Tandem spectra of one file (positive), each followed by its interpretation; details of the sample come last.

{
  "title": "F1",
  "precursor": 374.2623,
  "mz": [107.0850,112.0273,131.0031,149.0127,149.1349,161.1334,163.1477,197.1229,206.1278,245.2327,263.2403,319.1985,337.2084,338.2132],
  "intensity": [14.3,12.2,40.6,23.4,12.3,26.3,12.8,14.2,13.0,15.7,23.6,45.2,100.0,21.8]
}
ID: By mass alone: 163.1477 C12H19+, 161.1334 C12H17+, 107.0850 C8H11+. Elutes at 8.4 min.

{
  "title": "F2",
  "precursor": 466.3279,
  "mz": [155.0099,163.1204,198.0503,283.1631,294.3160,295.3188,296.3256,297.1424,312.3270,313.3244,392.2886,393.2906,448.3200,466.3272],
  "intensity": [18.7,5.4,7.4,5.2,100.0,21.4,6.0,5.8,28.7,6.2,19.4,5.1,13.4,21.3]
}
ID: Neutral losses: H2O to 448.3200. Tentative formulas, best first: C25H44N3O5+ 0.21. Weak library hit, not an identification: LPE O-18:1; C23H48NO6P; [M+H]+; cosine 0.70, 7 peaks. Elutes at 7.7 min.

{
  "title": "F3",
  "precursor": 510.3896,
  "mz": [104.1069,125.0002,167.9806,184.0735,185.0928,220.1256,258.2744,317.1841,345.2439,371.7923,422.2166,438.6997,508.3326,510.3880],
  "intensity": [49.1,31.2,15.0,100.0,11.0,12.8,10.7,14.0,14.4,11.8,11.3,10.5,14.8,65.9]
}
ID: Tentatively the lipid LPC O-18:0 (C26H56NO6P, [M+H]+). Elutes at 7.8 min.
Annotated peaks: 510.3880 precursor; 185.0928 C6H18O4P+; 184.0735 C5H15NO4P+; 125.0002 C2H6O4P+; 104.1069 C5H14NO+

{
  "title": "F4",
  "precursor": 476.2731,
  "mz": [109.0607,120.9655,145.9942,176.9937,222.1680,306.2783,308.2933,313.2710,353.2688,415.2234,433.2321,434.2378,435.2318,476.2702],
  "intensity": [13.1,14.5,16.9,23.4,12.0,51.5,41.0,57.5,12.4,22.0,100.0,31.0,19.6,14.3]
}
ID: Probably LPE 16:0, C21H44NO7P, as [M+Na]+. Elutes at 6.3 min.
Annotated peaks: 476.2702 precursor; 433.2321 C19H39NaO7P+ (loss of C2H5N); 415.2234 C19H37NaO6P+ (loss of C2H7NO); 313.2710 C19H37O3+ (loss of C2H7NNaO4P)

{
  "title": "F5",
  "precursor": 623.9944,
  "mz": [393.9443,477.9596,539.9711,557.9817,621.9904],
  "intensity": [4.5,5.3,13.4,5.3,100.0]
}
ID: Reads as inorganic or metal-containing ion. Elutes at 12.3 min.

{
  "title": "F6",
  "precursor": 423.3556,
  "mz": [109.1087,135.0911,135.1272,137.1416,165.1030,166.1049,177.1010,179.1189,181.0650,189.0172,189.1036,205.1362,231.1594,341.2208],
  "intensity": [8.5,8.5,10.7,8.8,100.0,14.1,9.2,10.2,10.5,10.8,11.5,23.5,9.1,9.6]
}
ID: By mass alone: 135.0911 C8H11N2+. Elutes at 12.7 min.

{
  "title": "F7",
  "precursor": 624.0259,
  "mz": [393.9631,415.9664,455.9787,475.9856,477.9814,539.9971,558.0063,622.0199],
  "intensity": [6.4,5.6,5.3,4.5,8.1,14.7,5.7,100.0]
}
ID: Reads as inorganic or metal-containing ion. This scan alone may not settle the call. Elutes at 13.6 min.

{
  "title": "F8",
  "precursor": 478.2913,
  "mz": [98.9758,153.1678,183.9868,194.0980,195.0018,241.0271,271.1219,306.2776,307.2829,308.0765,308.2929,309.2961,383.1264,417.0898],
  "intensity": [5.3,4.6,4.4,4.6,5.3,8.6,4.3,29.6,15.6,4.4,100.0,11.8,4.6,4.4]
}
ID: Tentatively GP-NAE 18:2, CCCCCC=CCC=CCCCCCCCC(=O)NCCOP(=O)(O)OCC(O)CO or a related isomer (C23H44NO7P, [M+H]+). Class: Glycerophospholipids. Elutes at 6.2 min.
Possible structures for C23H44NO7P [M+H]+ (probability): GP-NAE 18:2, CCCCCC=CCC=CCCCCCCCC(=O)NCCOP(=O)(O)OCC(O)CO: 0.40; CCCCCC=CCC=CCCCCCCCC(=O)C(CN)OP(=O)(O)OCC(O)CO: 0.06; something else: 0.54
Annotated peaks: 308.2929 C20H38NO+ (loss of C3H7O6P); 306.2776 C20H36NO+ (loss of C3H9O6P)

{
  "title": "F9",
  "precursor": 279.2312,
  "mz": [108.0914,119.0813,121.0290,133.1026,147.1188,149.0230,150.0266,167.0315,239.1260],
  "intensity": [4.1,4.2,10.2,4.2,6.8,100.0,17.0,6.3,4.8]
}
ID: Best ion formula, uncertain: C18H31O2+. This scan alone may not settle the call. Much of the strong signal is not assigned to this ion. Elutes at 7.4 min.

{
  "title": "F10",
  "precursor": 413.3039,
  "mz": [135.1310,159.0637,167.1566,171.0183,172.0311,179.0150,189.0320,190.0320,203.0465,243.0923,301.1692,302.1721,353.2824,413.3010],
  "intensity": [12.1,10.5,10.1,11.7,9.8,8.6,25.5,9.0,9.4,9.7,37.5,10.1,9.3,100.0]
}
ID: Best ion formula, uncertain: C27H41O3+. Elutes at 12.1 min.

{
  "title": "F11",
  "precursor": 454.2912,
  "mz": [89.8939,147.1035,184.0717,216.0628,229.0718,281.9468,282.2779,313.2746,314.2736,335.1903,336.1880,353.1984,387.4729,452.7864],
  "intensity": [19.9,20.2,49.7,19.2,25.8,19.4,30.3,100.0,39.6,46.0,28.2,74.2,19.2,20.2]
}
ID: Best ion formula, uncertain: C21H45NO7P+. This scan alone may not settle the call. Elutes at 6.4 min.

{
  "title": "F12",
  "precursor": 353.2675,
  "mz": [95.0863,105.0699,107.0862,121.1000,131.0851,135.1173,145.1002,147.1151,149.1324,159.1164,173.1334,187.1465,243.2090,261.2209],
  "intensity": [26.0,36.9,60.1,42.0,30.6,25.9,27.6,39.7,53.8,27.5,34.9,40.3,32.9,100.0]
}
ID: Probably MG 18:3, C21H36O4, as [M+H]+. Elutes at 7.6 min.
Annotated peaks: 261.2209 C18H29O+ (loss of C3H8O3); 243.2090 C18H27+ (loss of C3H10O4); 173.1334 C13H17+ (loss of C8H20O4); 159.1164 C12H15+ (loss of C9H22O4); 149.1324 C11H17+; 145.1002 C11H13+; 135.1173 C10H15+; 131.0851 C10H11+; 121.1000 C9H13+; 107.0862 C8H11+; 105.0699 C8H9+; 95.0863 C7H11+

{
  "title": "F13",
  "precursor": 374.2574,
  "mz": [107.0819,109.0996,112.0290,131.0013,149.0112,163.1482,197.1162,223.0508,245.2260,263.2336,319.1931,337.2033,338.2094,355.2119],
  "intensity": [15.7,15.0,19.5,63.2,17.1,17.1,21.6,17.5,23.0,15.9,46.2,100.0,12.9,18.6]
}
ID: By mass alone: 163.1482 C12H19+. Elutes at 8.4 min.

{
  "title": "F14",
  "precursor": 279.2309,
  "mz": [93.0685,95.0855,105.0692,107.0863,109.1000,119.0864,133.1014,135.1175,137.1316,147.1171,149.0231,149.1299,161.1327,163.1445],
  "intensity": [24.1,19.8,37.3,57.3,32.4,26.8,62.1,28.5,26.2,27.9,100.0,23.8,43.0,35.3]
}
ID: Ion formula C18H31O2+; adduct and structure open. Elutes at 9.5 min.
Annotated peaks: 161.1327 C12H17+ (loss of C6H14O2); 147.1171 C11H15+ (loss of C7H16O2); 137.1316 C10H17+ (loss of C8H14O2); 135.1175 C10H15+ (loss of C8H16O2); 133.1014 C10H13+ (loss of C8H18O2); 119.0864 C9H11+ (loss of C9H20O2); 109.1000 C8H13+ (loss of C10H18O2); 107.0863 C8H11+ (loss of C10H20O2); 105.0692 C8H9+ (loss of C10H22O2); 95.0855 C7H11+ (loss of C11H20O2)

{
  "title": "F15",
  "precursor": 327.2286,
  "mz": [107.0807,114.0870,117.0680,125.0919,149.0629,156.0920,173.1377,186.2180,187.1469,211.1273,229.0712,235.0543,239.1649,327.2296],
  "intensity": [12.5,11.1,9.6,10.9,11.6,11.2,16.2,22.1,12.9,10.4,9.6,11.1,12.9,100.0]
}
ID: Best ion formula, uncertain: C20H32NaO2+. Elutes at 8.4 min.

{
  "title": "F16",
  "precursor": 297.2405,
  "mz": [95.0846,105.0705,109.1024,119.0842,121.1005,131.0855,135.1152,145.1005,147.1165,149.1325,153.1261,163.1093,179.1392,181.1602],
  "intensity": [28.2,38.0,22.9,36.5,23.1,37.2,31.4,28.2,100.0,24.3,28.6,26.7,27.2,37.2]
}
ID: Likely formula C18H32O3 ([M+H]+, ion C18H33O3+). Elutes at 7.4 min.
Annotated peaks: 153.1261 C10H17O+ (loss of C8H16O2); 149.1325 C11H17+ (loss of C7H16O3); 147.1165 C11H15+ (loss of C7H18O3); 145.1005 C11H13+ (loss of C7H20O3); 131.0855 C10H11+ (loss of C8H22O3); 121.1005 C9H13+ (loss of C9H20O3); 119.0842 C9H11+ (loss of C9H22O3); 105.0705 C8H9+ (loss of C10H24O3); 95.0846 C7H11+

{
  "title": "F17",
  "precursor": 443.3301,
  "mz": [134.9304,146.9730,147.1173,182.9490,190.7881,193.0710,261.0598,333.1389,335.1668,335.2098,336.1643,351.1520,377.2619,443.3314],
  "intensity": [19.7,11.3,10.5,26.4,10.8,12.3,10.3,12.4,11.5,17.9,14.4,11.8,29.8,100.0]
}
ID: By mass alone: 147.1173 C11H15+. Elutes at 8.5 min.

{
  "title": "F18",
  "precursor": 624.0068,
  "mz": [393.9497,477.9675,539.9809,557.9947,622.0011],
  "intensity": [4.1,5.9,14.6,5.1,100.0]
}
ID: Reads as inorganic or metal-containing ion. Elutes at 13.7 min.

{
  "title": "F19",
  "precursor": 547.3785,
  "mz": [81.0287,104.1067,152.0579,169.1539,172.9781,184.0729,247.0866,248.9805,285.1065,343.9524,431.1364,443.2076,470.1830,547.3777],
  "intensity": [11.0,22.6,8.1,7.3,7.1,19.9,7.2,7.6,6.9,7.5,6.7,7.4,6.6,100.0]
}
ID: By mass alone: 104.1067 C5H14NO+. Often a marker: 104.1067 (choline); isomers are possible. Elutes at 7.0 min.

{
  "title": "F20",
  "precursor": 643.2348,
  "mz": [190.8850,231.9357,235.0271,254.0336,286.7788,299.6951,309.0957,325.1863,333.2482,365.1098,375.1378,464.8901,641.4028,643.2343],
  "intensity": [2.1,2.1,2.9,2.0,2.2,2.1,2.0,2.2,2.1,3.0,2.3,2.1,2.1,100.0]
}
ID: Best ion formula, uncertain: C31H40NaO13+. Elutes at 12.3 min.

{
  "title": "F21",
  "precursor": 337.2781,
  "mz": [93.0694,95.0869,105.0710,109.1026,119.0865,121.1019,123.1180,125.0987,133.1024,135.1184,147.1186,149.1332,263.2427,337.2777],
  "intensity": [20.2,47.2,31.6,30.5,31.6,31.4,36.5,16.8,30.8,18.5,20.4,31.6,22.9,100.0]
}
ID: By mass alone: 121.1019 C9H13+, 119.0865 C9H11+, 93.0694 C7H9+. Elutes at 8.3 min.

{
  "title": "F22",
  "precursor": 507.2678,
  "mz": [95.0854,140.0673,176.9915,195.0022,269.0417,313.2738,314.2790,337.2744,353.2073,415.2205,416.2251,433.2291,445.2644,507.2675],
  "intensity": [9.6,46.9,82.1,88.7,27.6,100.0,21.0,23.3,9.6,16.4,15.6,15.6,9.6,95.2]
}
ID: Probably LPG 16:0, C22H45O9P, as [M+Na]+. Elutes at 6.6 min.
Annotated peaks: 507.2675 precursor; 433.2291 C19H39NaO7P+ (loss of C3H6O2); 415.2205 C19H37NaO6P+ (loss of C3H8O3); 337.2744 C21H37O3+ (loss of CH8NaO6P); 313.2738 C19H37O3+ (loss of C3H8NaO6P); 195.0022 C3H9NaO6P+; 176.9915 C3H7NaO5P+; 95.0854 C7H11+

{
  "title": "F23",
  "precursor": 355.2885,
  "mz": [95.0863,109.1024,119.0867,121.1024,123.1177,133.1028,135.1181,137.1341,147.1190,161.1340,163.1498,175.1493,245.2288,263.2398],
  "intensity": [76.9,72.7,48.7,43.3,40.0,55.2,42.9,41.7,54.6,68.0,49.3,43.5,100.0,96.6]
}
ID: By mass alone: 123.1177 C9H15+, 95.0863 C7H11+. Elutes at 8.4 min.

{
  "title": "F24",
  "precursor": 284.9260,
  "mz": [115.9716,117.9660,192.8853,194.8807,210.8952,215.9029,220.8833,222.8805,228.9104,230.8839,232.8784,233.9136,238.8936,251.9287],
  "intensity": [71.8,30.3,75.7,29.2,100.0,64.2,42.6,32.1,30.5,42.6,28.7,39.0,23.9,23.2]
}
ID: Reads as inorganic or metal-containing ion. Elutes at 15.1 min.

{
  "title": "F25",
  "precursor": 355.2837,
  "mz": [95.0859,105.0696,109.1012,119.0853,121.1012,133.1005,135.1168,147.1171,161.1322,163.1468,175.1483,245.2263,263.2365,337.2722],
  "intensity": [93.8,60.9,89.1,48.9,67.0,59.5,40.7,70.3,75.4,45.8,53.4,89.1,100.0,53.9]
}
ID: Likely formula C21H38O4 ([M+H]+, ion C21H39O4+). Elutes at 8.4 min.
Annotated peaks: 337.2722 C21H37O3+ (loss of H2O); 263.2365 C18H31O+ (loss of C3H8O3); 245.2263 C18H29+ (loss of C3H10O4); 175.1483 C13H19+ (loss of C8H20O4); 163.1468 C12H19+ (loss of C9H20O4); 161.1322 C12H17+ (loss of C9H22O4); 147.1171 C11H15+; 135.1168 C10H15+; 133.1005 C10H13+; 121.1012 C9H13+; 119.0853 C9H11+; 109.1012 C8H13+; 105.0696 C8H9+; 95.0859 C7H11+

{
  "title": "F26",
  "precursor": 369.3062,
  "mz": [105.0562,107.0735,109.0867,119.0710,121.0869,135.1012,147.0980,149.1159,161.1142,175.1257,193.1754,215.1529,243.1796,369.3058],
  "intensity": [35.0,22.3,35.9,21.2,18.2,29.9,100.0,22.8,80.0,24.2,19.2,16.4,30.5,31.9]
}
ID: By mass alone: 149.1159 C7H17O3+, 135.1012 C6H15O3+. Elutes at 13.8 min.

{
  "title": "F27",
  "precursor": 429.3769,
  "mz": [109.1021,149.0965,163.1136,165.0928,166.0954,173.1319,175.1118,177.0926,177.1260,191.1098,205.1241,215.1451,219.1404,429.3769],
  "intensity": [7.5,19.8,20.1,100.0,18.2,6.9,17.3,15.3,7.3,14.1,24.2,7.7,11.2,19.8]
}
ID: By mass alone: 149.0965 C10H13O+, 109.1021 C8H13+. Elutes at 13.3 min.

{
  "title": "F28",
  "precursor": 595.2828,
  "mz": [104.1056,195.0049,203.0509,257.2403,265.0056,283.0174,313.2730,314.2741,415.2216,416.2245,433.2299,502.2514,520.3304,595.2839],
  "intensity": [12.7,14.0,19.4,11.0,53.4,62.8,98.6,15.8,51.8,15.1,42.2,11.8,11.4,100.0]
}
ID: Tentatively the lipid LPI 16:0 (C25H49O12P, [M+Na]+). Elutes at 6.0 min.
Annotated peaks: 595.2839 precursor; 433.2299 C19H39NaO7P+ (loss of C6H10O5); 415.2216 C19H37NaO6P+ (loss of C6H12O6); 313.2730 C19H37O3+; 203.0509 C6H12NaO6+

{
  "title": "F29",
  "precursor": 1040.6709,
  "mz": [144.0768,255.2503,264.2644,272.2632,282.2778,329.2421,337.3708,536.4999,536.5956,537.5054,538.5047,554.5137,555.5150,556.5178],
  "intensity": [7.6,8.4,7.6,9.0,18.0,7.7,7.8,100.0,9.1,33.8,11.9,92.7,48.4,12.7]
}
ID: Likely formula C52H97NO19 ([M+H]+, ion C52H98NO19+). Much of the strong signal is not assigned to this ion. Elutes at 11.2 min.

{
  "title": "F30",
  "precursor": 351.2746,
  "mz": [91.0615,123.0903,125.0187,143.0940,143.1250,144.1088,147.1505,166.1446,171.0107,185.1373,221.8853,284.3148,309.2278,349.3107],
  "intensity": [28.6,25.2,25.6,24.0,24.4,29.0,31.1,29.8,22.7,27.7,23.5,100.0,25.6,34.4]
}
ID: Neutral losses: C3H6 to 309.2278. Elutes at 12.7 min.

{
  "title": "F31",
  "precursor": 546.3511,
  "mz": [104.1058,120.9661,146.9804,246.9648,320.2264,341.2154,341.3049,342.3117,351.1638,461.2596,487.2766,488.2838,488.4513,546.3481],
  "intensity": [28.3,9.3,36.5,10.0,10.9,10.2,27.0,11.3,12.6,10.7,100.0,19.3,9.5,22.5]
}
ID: Likely formula C26H54NO7P ([M+Na]+, ion C26H54NNaO7P+). Class: Glycerophospholipids. Elutes at 7.5 min.
Annotated peaks: 546.3481 precursor; 487.2766 C23H45NaO7P+ (loss of C3H9N); 341.3049 C21H41O3+; 146.9804 C2H5NaO4P+; 104.1058 C5H14NO+

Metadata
Species: Homo sapiens
Mass spectrometer: maXis
Preparation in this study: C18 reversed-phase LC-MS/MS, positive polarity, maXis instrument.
Method: C18 LC-MS/MS, positive mode, maXis
Clinical group: inflammatory bowel disease
Material: stool
Project: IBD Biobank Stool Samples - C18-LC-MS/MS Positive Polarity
Keywords: Human, IBD, Stool
